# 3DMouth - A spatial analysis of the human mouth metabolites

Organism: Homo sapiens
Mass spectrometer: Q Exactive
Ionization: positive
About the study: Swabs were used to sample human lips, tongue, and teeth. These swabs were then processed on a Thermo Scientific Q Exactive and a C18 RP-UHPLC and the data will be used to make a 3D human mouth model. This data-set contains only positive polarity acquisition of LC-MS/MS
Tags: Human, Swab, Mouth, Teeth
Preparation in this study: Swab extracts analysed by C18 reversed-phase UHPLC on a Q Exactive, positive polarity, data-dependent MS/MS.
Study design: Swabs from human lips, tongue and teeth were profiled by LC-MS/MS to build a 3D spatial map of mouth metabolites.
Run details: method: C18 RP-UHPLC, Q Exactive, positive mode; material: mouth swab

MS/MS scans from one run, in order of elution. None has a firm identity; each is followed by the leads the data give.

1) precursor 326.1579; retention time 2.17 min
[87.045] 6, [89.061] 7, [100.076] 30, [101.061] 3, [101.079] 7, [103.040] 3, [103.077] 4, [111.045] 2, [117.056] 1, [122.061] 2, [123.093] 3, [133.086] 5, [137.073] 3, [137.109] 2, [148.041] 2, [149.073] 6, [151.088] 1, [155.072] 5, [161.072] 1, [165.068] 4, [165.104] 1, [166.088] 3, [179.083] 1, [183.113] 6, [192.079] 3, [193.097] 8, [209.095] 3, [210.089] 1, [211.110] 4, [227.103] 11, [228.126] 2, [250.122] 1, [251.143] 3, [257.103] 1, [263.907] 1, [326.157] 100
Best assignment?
Fragments with one fitting formula: 137.109 C8H13N2+, 123.093 C7H11N2+, 89.061 C4H9O2+, 87.045 C4H7O2+. Often a marker: 89.061 (polyethylene glycol unit); isomers are possible.

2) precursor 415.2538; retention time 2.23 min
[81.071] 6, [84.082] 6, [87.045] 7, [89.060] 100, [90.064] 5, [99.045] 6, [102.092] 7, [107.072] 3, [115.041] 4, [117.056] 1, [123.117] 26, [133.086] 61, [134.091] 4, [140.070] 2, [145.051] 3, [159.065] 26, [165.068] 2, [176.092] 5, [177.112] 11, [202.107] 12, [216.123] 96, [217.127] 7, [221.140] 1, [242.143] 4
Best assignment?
[M+H]+ of C18H38O10, probably Nonaethylene glycol, OCCOCCOCCOCCOCCOCCOCCOCCOCCO. Class: Organooxygen compounds.
Candidates for C18H38O10 [M+H]+, with the chance of each: Nonaethylene glycol, OCCOCCOCCOCCOCCOCCOCCOCCOCCO, p=0.86 | not listed, p=0.14
Peak assignments: 81.071 = C6H9+ | 87.045 = C4H7O2+ | 89.060 = C4H9O2+ from *CCOCCO | 99.045 = C5H7O2+ | 115.041 = C5H7O3+ | 123.117 = C9H15+ | 159.065 = C7H11O4+ | 177.112 = C8H17O4+ from *CCOCCOCCOCCO

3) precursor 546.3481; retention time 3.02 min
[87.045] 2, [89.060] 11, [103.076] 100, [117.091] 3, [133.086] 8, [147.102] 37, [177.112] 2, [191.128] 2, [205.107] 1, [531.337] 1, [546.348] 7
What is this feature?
C24H52NO12+; most likely C24H48O12 as [M+NH4]+. No structure assigned.
Candidates for C24H48O12 [M+NH4]+, with the chance of each: COCCOCCOCCOCCOCCOCCOCCOCCOCCOCCOCC1CO1, p=0.24 | COCCOCCOCCOCCOCCOCCOCCOCCOCCOCCOCCC=O, p=0.09 | not listed, p=0.67
Peak assignments: 89.060 = C4H9O2+ | 103.076 = C5H11O2+ | 147.102 = C7H15O3+ | 546.348 = C24H52NO12+ precursor

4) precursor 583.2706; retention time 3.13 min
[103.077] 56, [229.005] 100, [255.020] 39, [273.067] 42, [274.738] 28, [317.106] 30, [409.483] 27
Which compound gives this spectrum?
C24H48KO13+; most likely C24H48O13 as [M+K]+. No structure assigned. This ion alone may not settle the call.
Peak assignments: 103.077 = C5H11O2+ | 273.067 = C17H14KO+

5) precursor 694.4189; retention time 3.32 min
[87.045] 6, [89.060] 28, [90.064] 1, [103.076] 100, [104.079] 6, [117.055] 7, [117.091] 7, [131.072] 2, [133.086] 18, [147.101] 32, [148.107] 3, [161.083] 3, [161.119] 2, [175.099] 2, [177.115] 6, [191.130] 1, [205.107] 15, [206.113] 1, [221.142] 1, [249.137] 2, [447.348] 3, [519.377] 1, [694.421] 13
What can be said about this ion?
Fragments with one fitting formula: 89.060 C4H9O2+, 87.045 C4H7O2+. Often a marker: 89.060 (polyethylene glycol unit); isomers are possible. Formula candidates: C37H60NO11+, score 0.22.

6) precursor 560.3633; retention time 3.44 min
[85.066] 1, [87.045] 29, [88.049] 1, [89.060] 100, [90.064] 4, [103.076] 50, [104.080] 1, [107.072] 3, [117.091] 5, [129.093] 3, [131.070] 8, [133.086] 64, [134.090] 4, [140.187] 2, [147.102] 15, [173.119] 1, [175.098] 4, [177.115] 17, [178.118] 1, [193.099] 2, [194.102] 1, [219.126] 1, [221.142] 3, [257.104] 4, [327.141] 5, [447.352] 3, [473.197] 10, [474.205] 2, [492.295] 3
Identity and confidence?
C25H54NO12+; most likely C25H50O12 as [M+NH4]+. No structure assigned. A better scan would help confirm this.
Candidates for C25H50O12 [M+NH4]+, with the chance of each: C=CCOCCOCCOCCOCCOCCOCCOCCOCCOCCOCCOCCO, p=0.40 | CC(C)(C)OC(=O)CCOCCOCCOCCOCCOCCOCCOCCOCCOCCO, p=0.05 | C=C(C)OCCOCCOCCOCCOCCOCCOCCOCCOCCOCCOCCO (in silico), p=0.03 | not listed, p=0.52
Peak assignments: 87.045 = C4H7O2+ | 89.060 = C4H9O2+ | 103.076 = C5H11O2+ | 117.091 = C6H13O2+ | 131.070 = C6H11O3+ | 147.102 = C7H15O3+ | 175.098 = C8H15O4+

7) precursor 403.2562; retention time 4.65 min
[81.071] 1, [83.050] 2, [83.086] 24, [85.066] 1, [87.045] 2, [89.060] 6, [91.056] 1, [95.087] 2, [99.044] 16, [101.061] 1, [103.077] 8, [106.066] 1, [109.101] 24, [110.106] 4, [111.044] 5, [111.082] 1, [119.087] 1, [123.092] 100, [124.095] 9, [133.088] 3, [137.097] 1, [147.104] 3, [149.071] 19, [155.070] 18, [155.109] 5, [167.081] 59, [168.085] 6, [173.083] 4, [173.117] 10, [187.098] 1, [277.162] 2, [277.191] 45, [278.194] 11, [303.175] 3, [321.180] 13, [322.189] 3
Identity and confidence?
Fragments with one fitting formula: 89.060 C4H9O2+, 83.086 C6H11+.

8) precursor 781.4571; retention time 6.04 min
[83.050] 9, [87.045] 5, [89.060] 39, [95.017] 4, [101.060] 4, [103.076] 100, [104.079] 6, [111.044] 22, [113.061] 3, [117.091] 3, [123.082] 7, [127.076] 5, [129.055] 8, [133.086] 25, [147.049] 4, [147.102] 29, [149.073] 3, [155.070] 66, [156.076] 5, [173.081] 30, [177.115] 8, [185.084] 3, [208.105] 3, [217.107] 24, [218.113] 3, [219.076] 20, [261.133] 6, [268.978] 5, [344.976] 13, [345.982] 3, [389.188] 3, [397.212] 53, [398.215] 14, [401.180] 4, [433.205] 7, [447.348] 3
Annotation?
Best ion formula, uncertain: C38H69O16+.
Peak assignments: 83.050 = C5H7O+ | 87.045 = C4H7O2+ | 89.060 = C4H9O2+ | 101.060 = C5H9O2+ | 103.076 = C5H11O2+ | 111.044 = C6H7O2+ | 123.082 = C8H11O+ | 127.076 = C7H11O2+ | 129.055 = C6H9O3+ | 147.102 = C7H15O3+ | 173.081 = C8H13O4+ | 177.115 = C8H17O4+ | 217.107 = C10H17O5+ | 261.133 = C12H21O6+ | 268.978 = C6H5O12+ | 397.212 = C17H33O10+ | 433.205 = C20H33O10+

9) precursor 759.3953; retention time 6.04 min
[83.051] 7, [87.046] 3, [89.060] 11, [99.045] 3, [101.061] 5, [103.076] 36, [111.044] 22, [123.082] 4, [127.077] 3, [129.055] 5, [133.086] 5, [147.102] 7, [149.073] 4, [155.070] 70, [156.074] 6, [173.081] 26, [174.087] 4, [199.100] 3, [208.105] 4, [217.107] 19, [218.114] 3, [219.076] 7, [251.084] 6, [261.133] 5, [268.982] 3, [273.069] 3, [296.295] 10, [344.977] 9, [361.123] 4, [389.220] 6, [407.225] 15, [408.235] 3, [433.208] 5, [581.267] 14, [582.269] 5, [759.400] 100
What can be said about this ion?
Fragments with one fitting formula: 89.060 C4H9O2+. Often a marker: 89.060 (polyethylene glycol unit); isomers are possible.

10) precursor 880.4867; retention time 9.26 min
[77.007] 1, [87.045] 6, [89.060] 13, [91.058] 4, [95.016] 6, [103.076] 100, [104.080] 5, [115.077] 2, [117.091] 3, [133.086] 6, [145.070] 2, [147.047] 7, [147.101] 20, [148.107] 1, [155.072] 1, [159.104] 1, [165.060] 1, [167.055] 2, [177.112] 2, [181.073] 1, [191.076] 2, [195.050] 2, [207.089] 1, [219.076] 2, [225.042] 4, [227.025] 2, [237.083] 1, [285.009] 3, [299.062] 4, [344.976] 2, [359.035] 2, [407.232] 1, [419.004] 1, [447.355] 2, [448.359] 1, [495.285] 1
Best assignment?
Fragments with one fitting formula: 89.060 C4H9O2+, 87.045 C4H7O2+.

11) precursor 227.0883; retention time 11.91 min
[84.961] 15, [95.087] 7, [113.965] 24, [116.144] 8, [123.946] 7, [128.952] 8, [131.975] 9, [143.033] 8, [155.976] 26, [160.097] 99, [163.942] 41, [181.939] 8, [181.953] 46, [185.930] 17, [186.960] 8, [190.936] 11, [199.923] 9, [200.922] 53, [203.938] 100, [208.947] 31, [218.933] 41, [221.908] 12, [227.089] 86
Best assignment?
Likely inorganic or metal-containing ion.
